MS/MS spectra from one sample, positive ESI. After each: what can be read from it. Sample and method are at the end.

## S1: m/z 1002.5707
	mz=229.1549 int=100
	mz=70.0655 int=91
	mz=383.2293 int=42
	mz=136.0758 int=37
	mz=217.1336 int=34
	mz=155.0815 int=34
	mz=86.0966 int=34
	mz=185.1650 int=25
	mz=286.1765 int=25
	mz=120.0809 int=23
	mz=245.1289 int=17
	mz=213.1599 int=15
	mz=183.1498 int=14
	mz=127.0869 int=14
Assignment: Best ion formula, uncertain: C52H76N9O11+. Retention time: 432 s.
Peak formulas, by exact mass: m/z 70.0655 C4H8N+ | m/z 86.0966 C5H12N+ | m/z 120.0809 C8H10N+ | m/z 127.0869 C6H11N2O+ | m/z 136.0758 C8H10NO+ | m/z 155.0815 C7H11N2O2+ | m/z 183.1498 C10H19N2O+ | m/z 185.1650 C10H21N2O+ | m/z 213.1599 C11H21N2O2+ | m/z 217.1336 C13H17N2O+ | m/z 229.1549 C11H21N2O3+ | m/z 245.1289 C14H17N2O2+ | m/z 286.1765 C13H24N3O4+

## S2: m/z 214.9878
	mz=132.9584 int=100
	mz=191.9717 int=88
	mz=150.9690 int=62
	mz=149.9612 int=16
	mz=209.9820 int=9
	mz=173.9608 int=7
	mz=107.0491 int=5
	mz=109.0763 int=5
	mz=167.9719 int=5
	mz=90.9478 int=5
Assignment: Reads as inorganic or metal-containing ion. Retention time: 438 s.

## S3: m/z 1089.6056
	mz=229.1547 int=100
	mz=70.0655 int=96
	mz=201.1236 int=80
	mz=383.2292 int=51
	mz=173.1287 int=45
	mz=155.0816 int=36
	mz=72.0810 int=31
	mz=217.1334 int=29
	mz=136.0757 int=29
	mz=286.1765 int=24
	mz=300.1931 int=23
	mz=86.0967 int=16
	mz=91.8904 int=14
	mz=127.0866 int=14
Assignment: By mass alone: 173.1287 C8H17N2O2+, 155.0816 C7H11N2O2+, 136.0757 C8H10NO+, 127.0866 C6H11N2O+, 86.0967 C5H12N+, 72.0810 C4H10N+, 70.0655 C4H8N+. Possible markers: 136.0757 (tyrosine immonium), 86.0967 (leucine or isoleucine immonium), 70.0655 (proline immonium). Retention time: 440 s.

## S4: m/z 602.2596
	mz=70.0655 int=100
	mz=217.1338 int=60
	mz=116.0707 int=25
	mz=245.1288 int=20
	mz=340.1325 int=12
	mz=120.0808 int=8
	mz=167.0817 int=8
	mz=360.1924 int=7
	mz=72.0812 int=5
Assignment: By mass alone: 167.0817 C8H11N2O2+, 120.0808 C8H10N+, 116.0707 C5H10NO2+, 70.0655 C4H8N+. Possible markers: 70.0655 (proline immonium). Retention time: 446 s.

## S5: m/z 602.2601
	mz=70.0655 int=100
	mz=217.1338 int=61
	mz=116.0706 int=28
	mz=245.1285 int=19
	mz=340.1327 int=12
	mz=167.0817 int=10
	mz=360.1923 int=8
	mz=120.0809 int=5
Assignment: By mass alone: 167.0817 C8H11N2O2+, 120.0809 C8H10N+, 116.0706 C5H10NO2+, 70.0655 C4H8N+. Possible markers: 70.0655 (proline immonium). Retention time: 449 s.

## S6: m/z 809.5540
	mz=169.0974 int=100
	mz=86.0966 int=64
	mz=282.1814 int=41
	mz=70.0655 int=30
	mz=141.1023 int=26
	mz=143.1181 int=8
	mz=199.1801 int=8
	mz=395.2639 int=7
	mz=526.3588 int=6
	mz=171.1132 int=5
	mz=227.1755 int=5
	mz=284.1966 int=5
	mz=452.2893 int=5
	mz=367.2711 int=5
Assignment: By mass alone: 171.1132 C8H15N2O2+, 169.0974 C8H13N2O2+, 143.1181 C7H15N2O+, 141.1023 C7H13N2O+, 86.0966 C5H12N+, 70.0655 C4H8N+. Possible markers: 86.0966 (leucine or isoleucine immonium), 70.0655 (proline immonium). Retention time: 458 s.

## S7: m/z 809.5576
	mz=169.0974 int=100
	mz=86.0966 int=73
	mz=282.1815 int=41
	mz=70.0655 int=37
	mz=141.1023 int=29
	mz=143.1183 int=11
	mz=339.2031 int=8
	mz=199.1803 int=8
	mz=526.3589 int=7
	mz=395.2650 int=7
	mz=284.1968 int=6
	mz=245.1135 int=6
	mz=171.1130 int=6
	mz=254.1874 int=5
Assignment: By mass alone: 171.1130 C8H15N2O2+, 169.0974 C8H13N2O2+, 143.1183 C7H15N2O+, 141.1023 C7H13N2O+, 86.0966 C5H12N+, 70.0655 C4H8N+. Possible markers: 86.0966 (leucine or isoleucine immonium), 70.0655 (proline immonium). Retention time: 459 s.

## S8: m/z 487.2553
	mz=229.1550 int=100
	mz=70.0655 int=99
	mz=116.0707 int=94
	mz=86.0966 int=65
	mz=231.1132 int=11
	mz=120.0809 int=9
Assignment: Best ion formula, uncertain: C25H35N4O6+. Retention time: 459 s.
Peak formulas, by exact mass: m/z 70.0655 C4H8N+ | m/z 86.0966 C5H12N+ | m/z 116.0707 C5H10NO2+ | m/z 120.0809 C8H10N+ | m/z 229.1550 C11H21N2O3+ | m/z 231.1132 C13H15N2O2+
Candidates for C25H34N4O6 [M+H]+, with the chance of each: CC(C)CC(NC(=O)C(Cc1ccccc1)NC(=O)C1CCC(=O)N1)C(=O)N1CCCC1C(=O)O (in silico), p=0.14 | not listed, p=0.86

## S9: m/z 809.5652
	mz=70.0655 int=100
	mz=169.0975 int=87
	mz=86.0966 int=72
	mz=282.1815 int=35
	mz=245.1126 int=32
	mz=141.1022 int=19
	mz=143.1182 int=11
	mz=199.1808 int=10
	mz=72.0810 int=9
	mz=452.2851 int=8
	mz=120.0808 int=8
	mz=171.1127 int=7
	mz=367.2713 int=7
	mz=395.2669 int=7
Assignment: By mass alone: 171.1127 C8H15N2O2+, 169.0975 C8H13N2O2+, 143.1182 C7H15N2O+, 141.1022 C7H13N2O+, 120.0808 C8H10N+, 86.0966 C5H12N+, 72.0810 C4H10N+, 70.0655 C4H8N+. Possible markers: 86.0966 (leucine or isoleucine immonium), 70.0655 (proline immonium). Retention time: 460 s.

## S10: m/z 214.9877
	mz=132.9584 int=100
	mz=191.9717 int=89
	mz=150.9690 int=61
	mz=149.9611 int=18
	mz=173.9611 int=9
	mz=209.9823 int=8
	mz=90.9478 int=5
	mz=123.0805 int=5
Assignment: Reads as inorganic or metal-containing ion. Retention time: 467 s.

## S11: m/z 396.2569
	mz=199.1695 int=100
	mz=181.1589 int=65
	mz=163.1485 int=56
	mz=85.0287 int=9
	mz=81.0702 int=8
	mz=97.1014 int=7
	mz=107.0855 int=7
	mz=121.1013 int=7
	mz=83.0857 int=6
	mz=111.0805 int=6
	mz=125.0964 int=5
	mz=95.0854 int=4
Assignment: Candidate ion formulas, none certain: C22H38NO3S+ 0.89. If right, neutral C22H37NO3S, [M+H]+. Assuming C22H38NO3S+: fragments: 199.1695 C12H23O2+, 181.1589 C12H21O+, 163.1485 C12H19+, 125.0964 C8H13O+, 121.1013 C9H13+, 111.0805 C7H11O+, 107.0855 C8H11+, 97.1014 C7H13+, 95.0854 C7H11+, 85.0287 C4H5O2+, 83.0857 C6H11+, 81.0702 C6H9+. Retention time: 475 s.

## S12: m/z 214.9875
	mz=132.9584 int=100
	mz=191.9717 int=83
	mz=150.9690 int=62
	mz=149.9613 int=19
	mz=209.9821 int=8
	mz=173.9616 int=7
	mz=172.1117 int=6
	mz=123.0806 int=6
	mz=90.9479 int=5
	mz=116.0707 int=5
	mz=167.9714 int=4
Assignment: Reads as inorganic or metal-containing ion. Retention time: 476 s.

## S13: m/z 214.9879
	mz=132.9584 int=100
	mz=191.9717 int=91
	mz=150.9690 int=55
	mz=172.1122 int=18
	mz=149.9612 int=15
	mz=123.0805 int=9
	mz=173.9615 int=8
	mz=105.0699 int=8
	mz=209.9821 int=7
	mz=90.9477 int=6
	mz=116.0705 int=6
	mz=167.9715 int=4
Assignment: Reads as inorganic or metal-containing ion. Retention time: 487 s.

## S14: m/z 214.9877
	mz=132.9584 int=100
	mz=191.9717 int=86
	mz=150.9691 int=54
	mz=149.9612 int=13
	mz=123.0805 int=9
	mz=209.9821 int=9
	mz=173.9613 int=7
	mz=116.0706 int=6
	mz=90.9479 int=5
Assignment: Reads as inorganic or metal-containing ion. Retention time: 495 s.

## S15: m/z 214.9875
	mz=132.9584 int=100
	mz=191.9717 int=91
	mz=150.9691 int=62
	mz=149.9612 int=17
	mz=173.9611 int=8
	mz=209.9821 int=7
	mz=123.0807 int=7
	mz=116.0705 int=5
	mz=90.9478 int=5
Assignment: Reads as inorganic or metal-containing ion. Retention time: 500 s.

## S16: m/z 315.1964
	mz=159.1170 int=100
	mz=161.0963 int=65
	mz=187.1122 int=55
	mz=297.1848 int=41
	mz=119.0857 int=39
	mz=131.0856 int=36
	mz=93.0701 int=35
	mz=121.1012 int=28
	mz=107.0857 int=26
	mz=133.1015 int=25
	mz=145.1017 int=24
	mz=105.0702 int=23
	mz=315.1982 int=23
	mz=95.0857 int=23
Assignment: Losses from the precursor: H2O to 297.1848. By mass alone: 159.1170 C12H15+, 145.1017 C11H13+, 133.1015 C10H13+, 131.0856 C10H11+, 121.1012 C9H13+, 119.0857 C9H11+, 107.0857 C8H11+, 105.0702 C8H9+, 95.0857 C7H11+, 93.0701 C7H9+. Retention time: 502 s.

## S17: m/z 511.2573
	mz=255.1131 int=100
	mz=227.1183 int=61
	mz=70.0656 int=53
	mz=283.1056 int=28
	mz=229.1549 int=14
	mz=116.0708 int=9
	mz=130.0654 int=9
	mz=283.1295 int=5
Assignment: C27H35N4O6+; most likely C27H34N4O6 as [M+H]+. No structure assigned. This scan alone may not settle the call. Retention time: 506 s.
Peak formulas, by exact mass: m/z 70.0656 C4H8N+ | m/z 116.0708 C5H10NO2+ | m/z 130.0654 C9H8N+ | m/z 227.1183 C14H15N2O+ | m/z 229.1549 C11H21N2O3+ | m/z 255.1131 C15H15N2O2+ | m/z 283.1056 C13H17NO6+• | m/z 283.1295 C13H19N2O5+

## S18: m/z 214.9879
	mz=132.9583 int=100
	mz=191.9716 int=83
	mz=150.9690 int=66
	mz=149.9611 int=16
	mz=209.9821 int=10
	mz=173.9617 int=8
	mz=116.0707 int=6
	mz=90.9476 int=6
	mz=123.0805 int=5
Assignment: Reads as inorganic or metal-containing ion. Retention time: 508 s.

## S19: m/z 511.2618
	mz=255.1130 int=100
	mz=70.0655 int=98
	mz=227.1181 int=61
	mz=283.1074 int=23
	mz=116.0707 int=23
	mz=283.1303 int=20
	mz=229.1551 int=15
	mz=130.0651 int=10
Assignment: By mass alone: 130.0651 C9H8N+, 116.0707 C5H10NO2+, 70.0655 C4H8N+. Possible markers: 70.0655 (proline immonium). Retention time: 509 s.

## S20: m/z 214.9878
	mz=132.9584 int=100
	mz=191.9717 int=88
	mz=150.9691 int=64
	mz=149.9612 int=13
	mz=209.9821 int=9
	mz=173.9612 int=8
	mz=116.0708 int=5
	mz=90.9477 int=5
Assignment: Reads as inorganic or metal-containing ion. Retention time: 514 s.

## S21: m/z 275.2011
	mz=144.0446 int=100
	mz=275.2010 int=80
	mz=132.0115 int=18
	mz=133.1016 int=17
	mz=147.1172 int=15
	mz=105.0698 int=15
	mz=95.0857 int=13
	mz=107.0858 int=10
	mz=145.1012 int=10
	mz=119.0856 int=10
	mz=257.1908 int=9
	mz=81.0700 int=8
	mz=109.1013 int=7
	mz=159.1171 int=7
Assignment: The ion is C18H27O2+. Possibly formed in the source. Retention time: 519 s.

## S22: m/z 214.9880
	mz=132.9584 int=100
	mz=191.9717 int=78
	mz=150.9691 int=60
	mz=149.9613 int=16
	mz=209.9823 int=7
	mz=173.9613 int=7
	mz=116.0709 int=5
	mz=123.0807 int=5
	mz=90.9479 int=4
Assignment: Reads as inorganic or metal-containing ion. Retention time: 519 s.

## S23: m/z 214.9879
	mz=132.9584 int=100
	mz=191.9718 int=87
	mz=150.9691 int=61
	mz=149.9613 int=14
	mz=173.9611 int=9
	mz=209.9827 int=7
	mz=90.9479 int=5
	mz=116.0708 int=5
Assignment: Reads as inorganic or metal-containing ion. Retention time: 524 s.

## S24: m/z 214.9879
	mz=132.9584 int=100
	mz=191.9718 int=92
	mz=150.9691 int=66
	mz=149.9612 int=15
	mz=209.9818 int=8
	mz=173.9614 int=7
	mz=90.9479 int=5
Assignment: Reads as inorganic or metal-containing ion. Retention time: 529 s.

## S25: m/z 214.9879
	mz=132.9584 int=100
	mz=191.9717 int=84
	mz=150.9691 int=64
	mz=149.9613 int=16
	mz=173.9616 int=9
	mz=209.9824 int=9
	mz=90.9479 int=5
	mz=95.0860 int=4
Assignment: Reads as inorganic or metal-containing ion. Retention time: 534 s.

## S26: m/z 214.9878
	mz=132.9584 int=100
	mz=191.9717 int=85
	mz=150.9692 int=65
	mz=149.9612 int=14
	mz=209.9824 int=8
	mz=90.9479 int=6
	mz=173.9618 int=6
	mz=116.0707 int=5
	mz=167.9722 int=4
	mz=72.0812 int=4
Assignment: Reads as inorganic or metal-containing ion. Retention time: 539 s.

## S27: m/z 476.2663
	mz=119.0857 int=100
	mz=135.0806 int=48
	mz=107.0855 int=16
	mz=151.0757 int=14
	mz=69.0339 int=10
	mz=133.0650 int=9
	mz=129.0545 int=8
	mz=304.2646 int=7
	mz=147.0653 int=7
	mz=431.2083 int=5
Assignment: Best ion formula, uncertain: C26H38NO7+. Retention time: 542 s.
Peak formulas, by exact mass: m/z 69.0339 C4H5O+ | m/z 107.0855 C8H11+ | m/z 119.0857 C9H11+ | m/z 129.0545 C6H9O3+ | m/z 133.0650 C9H9O+ | m/z 135.0806 C9H11O+ | m/z 147.0653 C6H11O4+ | m/z 151.0757 C9H11O2+ | m/z 304.2646 C20H34NO+ (loss of C6H4O6) | m/z 431.2083 C24H31O7+ (loss of C2H7N)

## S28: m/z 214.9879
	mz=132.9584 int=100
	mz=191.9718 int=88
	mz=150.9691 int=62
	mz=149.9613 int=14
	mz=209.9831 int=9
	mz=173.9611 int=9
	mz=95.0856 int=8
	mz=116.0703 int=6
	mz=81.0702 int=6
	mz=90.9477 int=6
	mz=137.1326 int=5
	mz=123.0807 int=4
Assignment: Reads as inorganic or metal-containing ion. Retention time: 549 s.

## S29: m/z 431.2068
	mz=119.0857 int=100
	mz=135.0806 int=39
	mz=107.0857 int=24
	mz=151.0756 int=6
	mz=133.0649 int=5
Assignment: Best ion formula, uncertain: C24H31O7+. Retention time: 552 s.
Peak formulas, by exact mass: m/z 107.0857 C8H11+ | m/z 119.0857 C9H11+ | m/z 133.0649 C9H9O+ | m/z 135.0806 C9H11O+ | m/z 151.0756 C9H11O2+

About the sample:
Species: Bacteroides thetaiotaomicron
MS platform: Q Exactive
Time: 0 h
Method: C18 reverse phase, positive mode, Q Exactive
Medium: PSB
Extract: C18 SPE, methanol-water (1:1)
Treatment: Fries extract
Strain: VPI-5482
Dataset: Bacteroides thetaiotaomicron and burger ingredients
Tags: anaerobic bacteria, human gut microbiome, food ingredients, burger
